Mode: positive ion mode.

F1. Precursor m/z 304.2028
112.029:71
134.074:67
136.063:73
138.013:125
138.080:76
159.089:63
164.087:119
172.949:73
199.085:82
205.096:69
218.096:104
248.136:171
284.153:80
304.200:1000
Best ion formula, uncertain: C17H26N3O2+. A better scan would help confirm this. It comes off at 3.5 min.

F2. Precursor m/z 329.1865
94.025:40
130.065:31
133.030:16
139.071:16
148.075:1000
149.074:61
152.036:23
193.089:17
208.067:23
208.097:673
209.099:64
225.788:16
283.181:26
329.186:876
Tentative formulas, best first: C19H25N2O3+ (52% of fragment height). The first would be C19H24N2O3 as [M+H]+. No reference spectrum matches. It comes off at 3.5 min.

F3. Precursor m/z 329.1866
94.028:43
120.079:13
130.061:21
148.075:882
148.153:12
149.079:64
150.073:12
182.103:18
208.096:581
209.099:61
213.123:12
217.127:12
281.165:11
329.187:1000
Tentative formulas, best first: C19H25N2O3+ (65% of fragment height). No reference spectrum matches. It comes off at 3.5 min.

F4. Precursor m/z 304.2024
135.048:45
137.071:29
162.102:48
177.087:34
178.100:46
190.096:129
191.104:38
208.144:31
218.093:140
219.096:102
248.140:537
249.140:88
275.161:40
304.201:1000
Best ion formula, uncertain: C17H26N3O2+. A better scan would help confirm this. It comes off at 3.5 min.

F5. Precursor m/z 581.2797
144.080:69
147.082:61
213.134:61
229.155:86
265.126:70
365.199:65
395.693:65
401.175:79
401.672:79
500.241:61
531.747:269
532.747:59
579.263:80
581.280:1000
Small ions: 144.080 C10H10N+. No confident formula. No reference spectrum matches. It comes off at 3.5 min.

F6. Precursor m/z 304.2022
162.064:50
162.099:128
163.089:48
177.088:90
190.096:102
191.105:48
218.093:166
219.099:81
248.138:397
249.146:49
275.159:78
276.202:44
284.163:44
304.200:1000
Likely formula C17H25N3O2 ([M+H]+, ion C17H26N3O2+). A better scan would help confirm this. (p = 0.73). It comes off at 3.5 min.
Peaks:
- 162.064: C8H8N3O+ loss of C9H18O
- 177.088: C9H11N3O+•
- 190.096: C10H12N3O+ loss of C7H14O
- 191.105: C12H15O2+ loss of C5H11N3
- 248.138: C13H18N3O2+ loss of C4H8
- 249.146: C13H19N3O2+•
- 304.200: C17H26N3O2+ precursor

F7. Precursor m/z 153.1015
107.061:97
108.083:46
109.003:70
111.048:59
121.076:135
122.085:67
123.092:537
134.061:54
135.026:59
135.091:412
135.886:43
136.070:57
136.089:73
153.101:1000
Composition C8H13N2O+; not identified further. A better scan would help confirm this. It comes off at 3.5 min.

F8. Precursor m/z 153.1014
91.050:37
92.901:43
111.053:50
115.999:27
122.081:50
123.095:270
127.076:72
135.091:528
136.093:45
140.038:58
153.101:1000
Composition C8H13N2O+; not identified further. A better scan would help confirm this. (p = 0.96). It comes off at 3.6 min.
Peaks:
- 135.091: C8H11N2+ loss of H2O
- 153.101: C8H13N2O+ precursor
Chance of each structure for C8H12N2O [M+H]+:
- 2-(3,6-dimethylpyrazin-2-yl)ethanol, Cc1cnc(C)c(CCO)n1 (0.11)
- Cc1cnc(CCO)c(C)n1 (in silico) (0.04)
- something else (0.85)

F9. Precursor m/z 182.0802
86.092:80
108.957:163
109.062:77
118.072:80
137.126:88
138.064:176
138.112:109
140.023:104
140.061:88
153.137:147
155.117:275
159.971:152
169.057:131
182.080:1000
Composition C9H12NO3+; not identified further. A better scan would help confirm this. It comes off at 3.6 min.

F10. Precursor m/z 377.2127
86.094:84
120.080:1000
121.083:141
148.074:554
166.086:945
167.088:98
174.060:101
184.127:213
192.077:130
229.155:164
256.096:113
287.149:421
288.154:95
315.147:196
Small ions: 120.080 C8H10N+. No confident formula. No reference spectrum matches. It comes off at 3.6 min.

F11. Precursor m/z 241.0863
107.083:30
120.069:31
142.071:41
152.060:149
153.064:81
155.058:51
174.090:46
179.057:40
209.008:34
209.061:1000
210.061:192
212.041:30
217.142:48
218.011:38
Composition C15H13O3+; not identified further. A better scan would help confirm this. It comes off at 3.6 min.

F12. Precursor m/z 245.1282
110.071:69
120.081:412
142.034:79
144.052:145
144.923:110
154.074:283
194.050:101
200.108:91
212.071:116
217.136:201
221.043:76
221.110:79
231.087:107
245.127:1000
Best ion formula, uncertain: C14H17N2O2+. It comes off at 3.6 min.

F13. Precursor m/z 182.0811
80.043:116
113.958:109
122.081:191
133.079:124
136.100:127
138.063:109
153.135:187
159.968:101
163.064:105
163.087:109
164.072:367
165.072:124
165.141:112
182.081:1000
Best ion formula, uncertain: C9H12NO3+. It comes off at 3.7 min.

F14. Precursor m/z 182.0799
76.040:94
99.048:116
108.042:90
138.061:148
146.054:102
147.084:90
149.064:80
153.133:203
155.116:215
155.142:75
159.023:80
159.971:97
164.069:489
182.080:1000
Best ion formula, uncertain: C9H12NO3+. A better scan would help confirm this. It comes off at 3.7 min.

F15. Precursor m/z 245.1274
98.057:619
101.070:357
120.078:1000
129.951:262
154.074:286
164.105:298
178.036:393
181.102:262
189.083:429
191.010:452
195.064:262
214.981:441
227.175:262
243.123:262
Small ions: 101.070 C4H9N2O+. No confident formula. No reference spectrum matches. It comes off at 3.7 min.

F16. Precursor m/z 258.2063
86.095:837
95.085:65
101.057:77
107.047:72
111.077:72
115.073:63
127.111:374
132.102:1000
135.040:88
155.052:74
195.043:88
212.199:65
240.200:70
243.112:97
Likely formula C14H27NO3 ([M+H]+, ion C14H28NO3+). Likely class: Carboxylic acids and derivatives. A better scan would help confirm this. (p = 0.79). It comes off at 3.7 min.
Peaks:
- 86.095: C5H12N+ loss of C9H16O3
- 95.085: C7H11+ loss of C7H17NO3
- 127.111: C8H15O+ loss of C6H13NO2
- 132.102: C6H14NO2+ loss of C8H14O
- 212.199: C13H26NO+ loss of CH2O2

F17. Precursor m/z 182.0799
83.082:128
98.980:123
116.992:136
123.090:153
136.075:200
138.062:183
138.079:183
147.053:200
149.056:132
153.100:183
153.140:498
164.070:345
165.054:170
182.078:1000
Small ions: 136.075 C8H10NO+. No confident formula. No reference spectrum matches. It comes off at 3.7 min.

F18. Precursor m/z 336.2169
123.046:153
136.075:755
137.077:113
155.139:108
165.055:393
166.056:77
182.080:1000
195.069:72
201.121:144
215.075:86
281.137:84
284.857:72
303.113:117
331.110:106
[M+H]+ of C19H29NO4; probably C10:0 N-Acyl Tyrosine, CCCCCCCCCC(=O)NC(Cc1ccc(O)cc1)C(=O)O or a near isomer. Likely class: Carboxylic acids and derivatives. (p = 0.75). It comes off at 3.8 min.
Peaks:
- 136.075: C8H10NO+
- 182.080: C9H12NO3+ loss of C10H18O
Chance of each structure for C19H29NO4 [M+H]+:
- C10:0 N-Acyl Tyrosine, CCCCCCCCCC(=O)NC(Cc1ccc(O)cc1)C(=O)O (0.42)
- something else (0.58)

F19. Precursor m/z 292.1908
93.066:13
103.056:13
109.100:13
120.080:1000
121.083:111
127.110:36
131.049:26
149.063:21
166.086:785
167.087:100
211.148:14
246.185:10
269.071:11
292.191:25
Likely formula C17H25NO3 ([M+H]+, ion C17H26NO3+). A better scan would help confirm this. (p = 0.88). It comes off at 3.8 min.
Peaks:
- 120.080: C8H10N+ loss of C9H16O3
- 166.086: C9H12NO2+ loss of C8H14O
- 292.191: C17H26NO3+ precursor
Chance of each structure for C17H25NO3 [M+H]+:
- Phe-C8:0, CCCCCCCC(=O)NC(Cc1ccccc1)C(=O)O (0.17)
- CC(C)CCCCC(=O)NC(Cc1ccccc1)C(=O)O (in silico) (0.03)
- something else (0.80)

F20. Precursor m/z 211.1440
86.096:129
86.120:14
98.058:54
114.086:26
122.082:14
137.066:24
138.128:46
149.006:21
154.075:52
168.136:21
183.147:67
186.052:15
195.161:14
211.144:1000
[M+H]+ of C11H18N2O2; a weak lead is Cyclo(proline-leucine), CC(C)CC1NC(=O)C2CCCN2C1=O or something close to it. It comes off at 3.8 min.

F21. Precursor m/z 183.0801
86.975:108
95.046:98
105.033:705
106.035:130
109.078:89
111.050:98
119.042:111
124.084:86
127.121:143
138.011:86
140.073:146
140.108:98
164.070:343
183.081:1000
Precursor loses HNCO to 140.073, C2H2O3 to 109.078, C6H6 to 105.033. No confident formula. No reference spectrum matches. It comes off at 3.8 min.

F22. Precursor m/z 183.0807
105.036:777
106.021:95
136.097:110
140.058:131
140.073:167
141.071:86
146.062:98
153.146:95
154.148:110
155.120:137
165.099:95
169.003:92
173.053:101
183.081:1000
No confident formula. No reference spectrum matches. It comes off at 3.8 min.

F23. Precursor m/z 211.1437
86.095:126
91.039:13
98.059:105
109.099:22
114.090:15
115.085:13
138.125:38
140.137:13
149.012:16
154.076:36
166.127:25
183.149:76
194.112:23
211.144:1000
Precursor loses CO to 183.149. Small ions: 115.085 C5H11N2O+. No confident formula. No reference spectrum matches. It comes off at 3.9 min.

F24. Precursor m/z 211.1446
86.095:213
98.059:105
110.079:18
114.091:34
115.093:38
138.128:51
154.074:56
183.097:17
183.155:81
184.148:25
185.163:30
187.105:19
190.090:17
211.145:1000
Small ions: 114.091 C6H12NO+, 86.095 C5H12N+. No confident formula. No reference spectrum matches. It comes off at 3.9 min.

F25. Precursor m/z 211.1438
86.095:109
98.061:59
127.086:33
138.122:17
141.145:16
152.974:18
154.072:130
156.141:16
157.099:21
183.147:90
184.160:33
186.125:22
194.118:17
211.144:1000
[M+H]+ of C11H18N2O2; a weak lead is Cyclo(proline-leucine), CC(C)CC1NC(=O)C2CCCN2C1=O or something close to it. It comes off at 3.9 min.

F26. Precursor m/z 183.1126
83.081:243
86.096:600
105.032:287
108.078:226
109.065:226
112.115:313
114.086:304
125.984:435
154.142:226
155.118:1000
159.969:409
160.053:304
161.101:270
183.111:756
Best ion formula, uncertain: C9H15N2O2+. It comes off at 4.0 min.

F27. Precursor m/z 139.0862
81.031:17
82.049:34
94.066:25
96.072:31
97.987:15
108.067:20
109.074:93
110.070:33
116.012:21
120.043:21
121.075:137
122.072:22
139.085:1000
Composition C7H11N2O+; not identified further. A better scan would help confirm this. It comes off at 4.0 min.

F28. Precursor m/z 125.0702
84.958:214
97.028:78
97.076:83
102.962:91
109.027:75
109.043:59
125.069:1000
Best ion formula, uncertain: C6H9N2O+. A better scan would help confirm this. It comes off at 4.0 min.

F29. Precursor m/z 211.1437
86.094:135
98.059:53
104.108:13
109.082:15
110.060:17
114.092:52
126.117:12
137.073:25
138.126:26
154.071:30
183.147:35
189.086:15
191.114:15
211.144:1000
Precursor loses CO to 183.147. No confident formula. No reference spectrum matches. It comes off at 4.0 min.

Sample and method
Species: Escherichia coli
Acquired on: maXis 4G
Study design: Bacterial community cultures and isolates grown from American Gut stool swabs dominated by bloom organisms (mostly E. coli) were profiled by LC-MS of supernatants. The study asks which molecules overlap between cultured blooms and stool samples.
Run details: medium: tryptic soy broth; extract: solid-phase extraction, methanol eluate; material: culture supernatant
Study: AMG Bloom Attack
Repository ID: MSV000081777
